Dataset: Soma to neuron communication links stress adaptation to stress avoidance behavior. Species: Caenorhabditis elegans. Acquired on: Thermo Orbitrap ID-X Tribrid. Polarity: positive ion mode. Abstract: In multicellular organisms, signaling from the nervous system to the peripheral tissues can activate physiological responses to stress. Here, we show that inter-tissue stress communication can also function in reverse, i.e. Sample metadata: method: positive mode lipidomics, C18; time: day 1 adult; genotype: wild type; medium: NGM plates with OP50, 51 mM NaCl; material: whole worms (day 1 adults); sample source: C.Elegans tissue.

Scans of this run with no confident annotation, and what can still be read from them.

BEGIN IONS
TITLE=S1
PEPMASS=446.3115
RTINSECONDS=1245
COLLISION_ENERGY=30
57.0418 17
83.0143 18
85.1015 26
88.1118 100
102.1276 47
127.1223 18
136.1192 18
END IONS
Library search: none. No formula scored well. Fragments with one fitting formula: 127.1223 C7H15N2+, 102.1276 C6H16N+, 88.1118 C5H14N+.

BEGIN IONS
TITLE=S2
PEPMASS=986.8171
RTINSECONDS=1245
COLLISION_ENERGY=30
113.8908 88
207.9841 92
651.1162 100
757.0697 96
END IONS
Best ion formula, uncertain: C64H108NO6+. Some main peaks are unassigned, so the spectrum may be mixed.

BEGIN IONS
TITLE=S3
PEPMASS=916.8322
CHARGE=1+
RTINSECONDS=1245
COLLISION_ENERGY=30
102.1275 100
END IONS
Best ion formula, uncertain: C58H110NO6+.

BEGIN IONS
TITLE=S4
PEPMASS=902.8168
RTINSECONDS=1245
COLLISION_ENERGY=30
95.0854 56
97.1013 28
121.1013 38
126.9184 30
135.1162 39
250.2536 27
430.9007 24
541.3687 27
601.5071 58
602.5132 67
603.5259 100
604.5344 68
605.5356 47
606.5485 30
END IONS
Ion formula C57H108NO6+; adduct and structure open.

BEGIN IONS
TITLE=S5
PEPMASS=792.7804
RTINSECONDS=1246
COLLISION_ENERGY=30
88.1119 100
89.1160 7
97.1009 7 C7H13+
160.9140 5
184.0762 6
548.1263 6
END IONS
Best ion formula, uncertain: C51H102NO4+. A better scan would help confirm this.

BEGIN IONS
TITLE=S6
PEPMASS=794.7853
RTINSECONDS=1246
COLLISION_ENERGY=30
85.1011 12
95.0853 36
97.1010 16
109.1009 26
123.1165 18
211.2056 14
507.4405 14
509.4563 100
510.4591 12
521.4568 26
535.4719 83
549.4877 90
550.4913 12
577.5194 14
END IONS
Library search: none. No formula scored well. Fragments with one fitting formula: 123.1165 C9H15+, 109.1009 C8H13+, 97.1010 C7H13+, 95.0853 C7H11+, 85.1011 C6H13+. The spectrum may be mixed.

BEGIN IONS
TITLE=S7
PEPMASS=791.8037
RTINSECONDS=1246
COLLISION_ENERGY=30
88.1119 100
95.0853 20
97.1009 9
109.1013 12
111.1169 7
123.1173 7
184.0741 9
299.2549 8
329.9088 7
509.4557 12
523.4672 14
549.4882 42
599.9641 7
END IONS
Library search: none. No formula scored well. Fragments with one fitting formula: 111.1169 C8H15+, 109.1013 C8H13+, 97.1009 C7H13+, 95.0853 C7H11+, 88.1119 C5H14N+.

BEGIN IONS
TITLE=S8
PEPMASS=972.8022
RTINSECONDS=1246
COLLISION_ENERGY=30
102.1274 85
118.0377 36
121.1017 40 C9H13+
131.0865 73
145.1006 45 C11H13+
201.1636 66 C15H21+
282.1733 37
369.3373 100 C26H43N+•
653.5578 65
END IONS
Best ion formula, uncertain: C63H106NO6+. Class: Glycerolipids.

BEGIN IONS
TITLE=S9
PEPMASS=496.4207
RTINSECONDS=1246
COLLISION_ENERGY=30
53.9723 28
55.0100 23
88.1119 61
89.0596 100
94.9906 24
133.0862 84
283.1755 81 C12H27O7+
END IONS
Best ion formula, uncertain: C26H58NO7+.

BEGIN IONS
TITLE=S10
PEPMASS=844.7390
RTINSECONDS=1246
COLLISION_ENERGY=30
95.0854 100 C7H11+
109.1013 60 C8H13+
121.1016 44 C9H13+
123.1169 28 C9H15+
184.0732 30 C9H12O4+•
198.8730 27
250.2542 43
546.5008 41 C36H66O3+•
549.4856 37 C35H65O4+
559.4740 41
562.4950 29 C36H66O4+•
601.5190 50 C39H69O4+
602.5235 51
844.7423 98 C53H98NO6+ (precursor)
END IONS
Best ion formula, uncertain: C53H98NO6+.

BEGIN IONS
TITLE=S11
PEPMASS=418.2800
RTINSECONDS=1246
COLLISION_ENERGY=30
88.1121 100 C5H14N+
91.9813 33
102.1274 99 C6H16N+
403.7790 37
END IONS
Best ion formula, uncertain: C21H40NO7+. A better scan would help confirm this.

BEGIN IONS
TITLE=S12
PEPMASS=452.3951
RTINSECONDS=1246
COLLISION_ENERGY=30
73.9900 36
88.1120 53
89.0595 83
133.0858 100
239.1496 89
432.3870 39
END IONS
Best ion formula, uncertain: C24H54NO6+. Class: Organooxygen compounds.

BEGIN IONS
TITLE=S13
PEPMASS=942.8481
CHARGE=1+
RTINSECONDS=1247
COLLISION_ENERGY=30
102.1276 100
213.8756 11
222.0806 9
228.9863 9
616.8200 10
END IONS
Best ion formula, uncertain: C60H112NO6+.

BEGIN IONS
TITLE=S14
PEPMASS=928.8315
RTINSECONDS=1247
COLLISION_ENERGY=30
100.1117 86
120.0887 68
360.6967 70
628.5298 100 C40H70NO4+
650.6074 69 C41H80NO4+
END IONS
Best ion formula, uncertain: C59H110NO6+.

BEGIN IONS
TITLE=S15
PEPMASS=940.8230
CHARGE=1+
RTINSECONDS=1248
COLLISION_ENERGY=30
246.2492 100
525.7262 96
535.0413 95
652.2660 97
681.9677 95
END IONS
Best ion formula, uncertain: C60H108NO6+. What was isolated is the M+2 isotope of that ion.

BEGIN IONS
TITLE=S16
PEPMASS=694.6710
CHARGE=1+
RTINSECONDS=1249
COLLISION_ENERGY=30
83.0856 46 C6H11+
88.0241 34
97.1012 100 C7H13+
191.9788 30
617.6227 38 C42H81O2+ (loss of C2H7NO2)
630.4341 32
END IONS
Best ion formula, uncertain: C44H88NO4+.

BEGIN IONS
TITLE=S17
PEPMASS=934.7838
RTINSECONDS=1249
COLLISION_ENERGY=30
102.1274 100
103.1314 15
109.1012 8 C8H13+
372.9194 10
386.0910 8
615.5390 10
934.7883 10 C60H104NO6+ (precursor)
END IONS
Best ion formula, uncertain: C60H104NO6+. Class: Glycerolipids. A better scan would help confirm this.

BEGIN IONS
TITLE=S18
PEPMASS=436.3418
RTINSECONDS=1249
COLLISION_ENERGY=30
70.0004 51
88.1120 100
149.0232 87 C8H5O3+
197.7877 46
END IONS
Best ion formula, uncertain: C26H46NO4+.

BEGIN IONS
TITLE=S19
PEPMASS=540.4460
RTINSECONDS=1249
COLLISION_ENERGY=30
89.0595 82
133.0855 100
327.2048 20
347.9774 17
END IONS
[M+NH4]+ of C28H58O8; a weak lead is CCCCCCCCCCCCCCOCCOCCOCCOCCOCCOCCOCCO or something close to it. Class: Organooxygen compounds. A better scan would help confirm this.
Ranked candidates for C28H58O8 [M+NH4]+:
53% CCCCCCCCCCCCCCOCCOCCOCCOCCOCCOCCOCCO
47% not listed

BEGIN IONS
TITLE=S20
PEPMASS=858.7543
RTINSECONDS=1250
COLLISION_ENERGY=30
93.0697 19 C7H9+
95.0852 45 C7H11+
97.1009 24 C7H13+
109.1012 27 C8H13+
121.1012 33 C9H13+
135.1172 19 C10H15+
250.2532 58 C17H32N+
325.2730 17 C20H37O3+
561.4862 23 C36H65O4+
563.5038 40 C36H67O4+
573.4897 100
575.4981 57
585.4902 16
587.5080 17
END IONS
Ion formula C54H100NO6+; adduct and structure open.

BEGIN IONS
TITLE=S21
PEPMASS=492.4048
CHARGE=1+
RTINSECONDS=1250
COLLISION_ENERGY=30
84.9287 3
88.1119 10 C5H14N+
102.1274 100 C6H16N+
103.1312 4
303.8486 2
END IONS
Best ion formula, uncertain: C30H54NO4+. A better scan would help confirm this.

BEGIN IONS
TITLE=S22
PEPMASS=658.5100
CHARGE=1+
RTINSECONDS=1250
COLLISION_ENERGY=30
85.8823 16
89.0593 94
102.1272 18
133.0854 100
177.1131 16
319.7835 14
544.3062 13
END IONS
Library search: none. No formula scored well. Fragments with one fitting formula: 133.0854 C6H13O3+, 102.1272 C6H16N+, 89.0593 C4H9O2+.

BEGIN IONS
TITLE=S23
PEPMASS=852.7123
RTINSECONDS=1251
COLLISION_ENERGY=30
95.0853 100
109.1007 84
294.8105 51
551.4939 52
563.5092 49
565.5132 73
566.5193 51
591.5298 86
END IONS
Best ion formula, uncertain: C53H96NaO6+. What was isolated is the M+1 isotope of that ion. The spectrum may be mixed.

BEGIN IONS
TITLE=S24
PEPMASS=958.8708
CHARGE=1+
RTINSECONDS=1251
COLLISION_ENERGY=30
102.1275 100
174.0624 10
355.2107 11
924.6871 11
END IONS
Best ion formula, uncertain: C61H114NO6+. What was isolated is the M+2 isotope of that ion.

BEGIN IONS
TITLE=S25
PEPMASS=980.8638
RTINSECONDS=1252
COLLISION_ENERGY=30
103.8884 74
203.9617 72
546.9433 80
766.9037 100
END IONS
Best ion formula, uncertain: C63H114NO6+. Some main peaks are unassigned, so the spectrum may be mixed.

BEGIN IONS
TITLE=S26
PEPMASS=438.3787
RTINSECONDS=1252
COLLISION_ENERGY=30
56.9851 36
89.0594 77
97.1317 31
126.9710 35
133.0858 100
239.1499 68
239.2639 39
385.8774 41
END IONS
Best ion formula, uncertain: C23H52NO6+. A better scan would help confirm this.

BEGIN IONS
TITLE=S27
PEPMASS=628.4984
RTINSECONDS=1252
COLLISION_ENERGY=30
89.0595 86 C4H9O2+
133.0859 100 C6H13O3+
177.1123 24 C8H17O4+
202.8085 25
322.2413 21
END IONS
Likely formula C32H66O10 ([M+NH4]+, ion C32H70NO10+).
Ranked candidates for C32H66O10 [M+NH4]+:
26% CCCCCCCCCCCCCCOCCOCCOCCOCCOCCOCCOCCOCCOCCO
74% not listed

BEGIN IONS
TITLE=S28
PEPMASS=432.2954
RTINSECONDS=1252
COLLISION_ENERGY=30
88.1122 100 C5H14N+
102.1274 74 C6H16N+
119.0859 40 C9H11+
221.9079 35
329.7614 44
END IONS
Best ion formula, uncertain: C22H42NO7+.

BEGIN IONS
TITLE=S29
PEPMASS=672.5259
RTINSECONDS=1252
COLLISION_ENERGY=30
89.0596 93 C4H9O2+
119.0219 36
133.0859 100 C6H13O3+
389.9182 35
END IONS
Best ion formula, uncertain: C34H74NO11+.
